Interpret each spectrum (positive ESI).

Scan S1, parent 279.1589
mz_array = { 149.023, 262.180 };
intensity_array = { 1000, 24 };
label = ["C8H5O3+", ""]
Annotation: Ion C16H23O4+, likely [M+H]+ of C16H22O4; structure open. Retention time: 377 s.
Ranked candidates for C16H22O4 [M+H]+: Dibutyl phthalate, CCCCOC(=O)c1ccccc1C(=O)OCCCC: 0.29; Diisobutyl phthalate, CC(C)COC(=O)c1ccccc1C(=O)OCC(C)C: 0.07; Octyl hydrogen phthalate, CCCCCCCCOC(=O)c1ccccc1C(=O)O: 0.06; other: 0.58

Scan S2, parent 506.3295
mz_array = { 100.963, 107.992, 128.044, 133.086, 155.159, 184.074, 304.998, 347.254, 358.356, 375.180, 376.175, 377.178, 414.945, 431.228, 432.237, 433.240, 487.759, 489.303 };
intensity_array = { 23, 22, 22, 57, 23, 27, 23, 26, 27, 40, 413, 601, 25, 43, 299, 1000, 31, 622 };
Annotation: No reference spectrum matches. No formula scored well. Precursor loses NH3 to 489.303. Low-mass fragments fit 133.086 C6H13O3+. Retention time: 378 s.

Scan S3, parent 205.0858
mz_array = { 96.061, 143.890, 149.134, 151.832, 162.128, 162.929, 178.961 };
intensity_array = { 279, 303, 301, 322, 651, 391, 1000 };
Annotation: Reads as inorganic or metal-containing ion. A better scan would help confirm this. Retention time: 385 s.

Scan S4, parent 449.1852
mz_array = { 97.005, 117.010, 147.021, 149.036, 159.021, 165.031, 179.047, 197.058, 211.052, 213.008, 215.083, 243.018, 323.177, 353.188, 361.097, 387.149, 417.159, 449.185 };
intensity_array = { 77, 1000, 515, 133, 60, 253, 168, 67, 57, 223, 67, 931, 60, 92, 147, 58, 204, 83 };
label = ["CH6O3P+", "", "C5H8O3P+", "C5H10O3P+", "C6H8O3P+", "C5H10O4P+", "C6H12O4P+", "", "C10H12O3P+", "C5H11O5P2+", "C10H16O3P+", "C6H13O6P2+", "C18H28O3P+", "C19H30O4P+ loss of CH5O3P", "C15H23O6P2+ loss of C5H12O", "C18H29O5P2+ loss of C2H6O2", "C19H31O6P2+ loss of CH4O", "C20H35O7P2+ precursor"]
Annotation: Ion formula probably C20H35O7P2+. Retention time: 386 s.

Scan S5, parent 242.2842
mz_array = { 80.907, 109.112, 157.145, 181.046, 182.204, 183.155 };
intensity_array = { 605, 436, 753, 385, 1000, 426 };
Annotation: Ion formula probably C16H36N+. Much of the strong signal is not assigned to this ion. Retention time: 409 s.

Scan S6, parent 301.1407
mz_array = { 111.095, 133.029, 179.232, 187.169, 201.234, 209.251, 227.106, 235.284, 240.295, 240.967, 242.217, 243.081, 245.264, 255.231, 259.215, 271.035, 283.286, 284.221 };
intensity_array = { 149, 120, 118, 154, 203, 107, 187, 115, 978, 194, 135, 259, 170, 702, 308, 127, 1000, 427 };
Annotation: Ion formula C16H22NaO4+; adduct and structure open. Another ion of the same compound would help confirm this. Much of the strong signal is not assigned to this ion. Retention time: 418 s.

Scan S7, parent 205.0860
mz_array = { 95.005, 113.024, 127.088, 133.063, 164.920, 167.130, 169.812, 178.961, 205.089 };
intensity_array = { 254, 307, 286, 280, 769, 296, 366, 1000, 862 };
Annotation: Reads as inorganic or metal-containing ion. A better scan would help confirm this. Retention time: 421 s.

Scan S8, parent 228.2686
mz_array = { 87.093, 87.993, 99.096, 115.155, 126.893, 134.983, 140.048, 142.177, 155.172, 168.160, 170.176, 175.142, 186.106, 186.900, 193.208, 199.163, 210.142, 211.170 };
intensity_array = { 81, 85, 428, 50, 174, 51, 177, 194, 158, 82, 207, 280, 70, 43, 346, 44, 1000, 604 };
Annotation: Ion formula probably C15H34N+. A better scan would help confirm this. Much of the strong signal is not assigned to this ion. Retention time: 422 s.

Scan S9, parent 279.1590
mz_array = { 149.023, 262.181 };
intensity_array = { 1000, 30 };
label = ["C8H5O3+", ""]
Annotation: Ion C16H23O4+, likely [M+H]+ of C16H22O4; structure open. Likely class: Benzene and substituted derivatives. Retention time: 423 s.
Ranked candidates for C16H22O4 [M+H]+: Dibutyl phthalate, CCCCOC(=O)c1ccccc1C(=O)OCCCC: 0.29; Diisobutyl phthalate, CC(C)COC(=O)c1ccccc1C(=O)OCC(C)C: 0.08; Octyl hydrogen phthalate, CCCCCCCCOC(=O)c1ccccc1C(=O)O: 0.05; other: 0.58

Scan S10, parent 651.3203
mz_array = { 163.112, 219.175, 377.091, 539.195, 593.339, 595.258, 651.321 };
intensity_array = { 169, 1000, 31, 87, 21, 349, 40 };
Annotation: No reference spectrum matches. Candidate ion formulas, none certain: C30H51O15+ (score 0.87, explains 95%); C28H52NaO15+ (score 0.09, explains 95%). The first would be C30H50O15 as [M+H]+. If C30H51O15+: fragments: 595.258 C26H43O15+, 539.195 C22H35O15+, 219.175 C15H23O+, 163.112 C11H15O+. Precursor loses C4H8 to 595.258. Retention time: 437 s.

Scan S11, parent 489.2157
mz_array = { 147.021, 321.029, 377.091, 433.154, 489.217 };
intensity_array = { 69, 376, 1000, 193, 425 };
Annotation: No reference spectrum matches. Candidate ion formulas, none certain: C23H39O7P2+ (score 0.40, explains 100%). Precursor loses C4H8 to 433.154. Retention time: 448 s.

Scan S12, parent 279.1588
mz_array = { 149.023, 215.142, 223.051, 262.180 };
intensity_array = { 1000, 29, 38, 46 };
label = ["C8H5O3+", "", "", ""]
Annotation: Ion C16H23O4+, likely [M+H]+ of C16H22O4; structure open. Likely class: Benzene and substituted derivatives. Retention time: 456 s.
Ranked candidates for C16H22O4 [M+H]+: Diisobutyl phthalate, CC(C)COC(=O)c1ccccc1C(=O)OCC(C)C: 0.13; Dibutyl phthalate, CCCCOC(=O)c1ccccc1C(=O)OCCCC: 0.09; Octyl hydrogen phthalate, CCCCCCCCOC(=O)c1ccccc1C(=O)O: 0.08; other: 0.70

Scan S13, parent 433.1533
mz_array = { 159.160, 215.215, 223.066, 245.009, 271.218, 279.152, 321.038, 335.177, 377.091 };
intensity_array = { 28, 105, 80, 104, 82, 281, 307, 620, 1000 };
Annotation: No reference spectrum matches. Candidate ion formulas, none certain: C21H26N2O6P+ (score 0.10, explains 80%). Precursor loses C4H8 to 377.091, H3PO4 to 335.177. Retention time: 458 s.

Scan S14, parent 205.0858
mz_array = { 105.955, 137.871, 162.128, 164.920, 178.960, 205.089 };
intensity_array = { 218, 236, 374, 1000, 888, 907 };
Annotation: Reads as inorganic or metal-containing ion. A better scan would help confirm this. Retention time: 463 s.

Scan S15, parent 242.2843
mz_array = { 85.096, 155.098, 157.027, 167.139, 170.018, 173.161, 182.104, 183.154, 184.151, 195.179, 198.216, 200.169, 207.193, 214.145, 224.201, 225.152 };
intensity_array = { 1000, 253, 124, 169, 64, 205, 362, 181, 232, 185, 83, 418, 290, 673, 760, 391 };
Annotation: Ion formula probably C16H36N+. A better scan would help confirm this. Much of the strong signal is not assigned to this ion. Retention time: 467 s.

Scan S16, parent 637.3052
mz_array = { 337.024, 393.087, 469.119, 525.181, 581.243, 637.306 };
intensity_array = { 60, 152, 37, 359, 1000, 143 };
label = ["C11H15O8P2+", "C15H23O8P2+", "", "C25H35O8P2+", "C29H43O8P2+ loss of C4H8", "C33H51O8P2+ precursor"]
Annotation: Ion formula probably C33H51O8P2+. Another ion of the same compound would help confirm this. Retention time: 471 s.

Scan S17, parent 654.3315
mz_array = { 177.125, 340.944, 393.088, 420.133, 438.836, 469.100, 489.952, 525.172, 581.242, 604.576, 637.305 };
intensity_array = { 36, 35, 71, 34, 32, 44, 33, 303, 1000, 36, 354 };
label = ["", "", "", "", "", "", "", "", "C29H43O8P2+ loss of C4H11N", "", "C33H51O8P2+ loss of NH3"]
Annotation: Ion formula probably C33H54NO8P2+. Retention time: 472 s.
Ranked candidates for C33H50O8P2 [M+NH4]+: CC(C)(C)c1ccc(OP2(=O)OCC3(CO2)COP(=O)(Oc2ccc(C(C)(C)C)cc2C(C)(C)C)OC3)c(C(C)(C)C)c1: 0.33; other: 0.67

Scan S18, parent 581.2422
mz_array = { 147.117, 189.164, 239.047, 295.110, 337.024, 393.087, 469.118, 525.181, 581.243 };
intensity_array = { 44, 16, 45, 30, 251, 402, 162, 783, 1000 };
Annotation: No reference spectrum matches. No formula scored well. Precursor loses C4H8 to 525.181. Low-mass fragments fit 147.117 C11H15+. Retention time: 482 s.

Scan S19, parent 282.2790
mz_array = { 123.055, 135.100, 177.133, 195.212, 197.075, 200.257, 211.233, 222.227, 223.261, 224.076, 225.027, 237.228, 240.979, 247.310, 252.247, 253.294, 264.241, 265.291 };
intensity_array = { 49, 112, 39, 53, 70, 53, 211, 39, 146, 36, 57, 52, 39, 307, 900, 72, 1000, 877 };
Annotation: Ion formula probably C18H36NO+. Much of the strong signal is not assigned to this ion. Retention time: 502 s.

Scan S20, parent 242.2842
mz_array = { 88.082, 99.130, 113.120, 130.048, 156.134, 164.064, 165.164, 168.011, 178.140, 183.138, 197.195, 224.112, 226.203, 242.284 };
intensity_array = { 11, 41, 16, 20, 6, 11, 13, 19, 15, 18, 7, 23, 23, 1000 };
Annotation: Ion formula probably C16H36N+. Retention time: 505 s.

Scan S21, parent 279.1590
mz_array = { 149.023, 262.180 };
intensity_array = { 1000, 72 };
label = ["C8H5O3+", ""]
Annotation: Ion C16H23O4+, likely [M+H]+ of C16H22O4; structure open. Likely class: Benzene and substituted derivatives. Retention time: 505 s.
Ranked candidates for C16H22O4 [M+H]+: Dibutyl phthalate, CCCCOC(=O)c1ccccc1C(=O)OCCCC: 0.27; Diisobutyl phthalate, CC(C)COC(=O)c1ccccc1C(=O)OCC(C)C: 0.08; Octyl hydrogen phthalate, CCCCCCCCOC(=O)c1ccccc1C(=O)O: 0.06; other: 0.59

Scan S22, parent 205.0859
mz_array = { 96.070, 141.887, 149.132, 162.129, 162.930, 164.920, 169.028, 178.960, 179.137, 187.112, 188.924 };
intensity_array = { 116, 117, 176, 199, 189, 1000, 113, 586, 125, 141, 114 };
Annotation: Reads as inorganic or metal-containing ion. Retention time: 505 s.

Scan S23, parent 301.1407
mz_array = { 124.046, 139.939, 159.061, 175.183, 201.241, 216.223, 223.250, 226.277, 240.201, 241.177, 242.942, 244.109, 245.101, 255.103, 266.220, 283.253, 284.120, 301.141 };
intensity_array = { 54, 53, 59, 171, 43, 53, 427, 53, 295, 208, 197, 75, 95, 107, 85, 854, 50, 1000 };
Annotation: Ion formula probably C16H22NaO4+. A better scan would help confirm this. Much of the strong signal is not assigned to this ion. Retention time: 512 s.

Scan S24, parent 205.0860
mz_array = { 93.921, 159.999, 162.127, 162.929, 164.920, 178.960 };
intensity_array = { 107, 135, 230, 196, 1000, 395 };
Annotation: Reads as inorganic or metal-containing ion. Retention time: 536 s.

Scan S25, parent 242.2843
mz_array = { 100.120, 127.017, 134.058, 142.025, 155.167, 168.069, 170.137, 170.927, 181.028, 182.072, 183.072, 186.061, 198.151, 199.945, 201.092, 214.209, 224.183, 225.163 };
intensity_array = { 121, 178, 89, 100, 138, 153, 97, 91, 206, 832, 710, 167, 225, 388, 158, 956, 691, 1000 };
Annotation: Ion formula probably C16H36N+. Much of the strong signal is not assigned to this ion. Retention time: 539 s.

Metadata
Species: Homo sapiens
Mass spectrometer: LTQ Orbitrap Velos
Treatment: mock infection
Strain: Huh7 cell line
Material: cultured cells (lipid extract)
Method: positive ion mode lipidomics, LC-MS/MS
Time: 48 h post infection
Project: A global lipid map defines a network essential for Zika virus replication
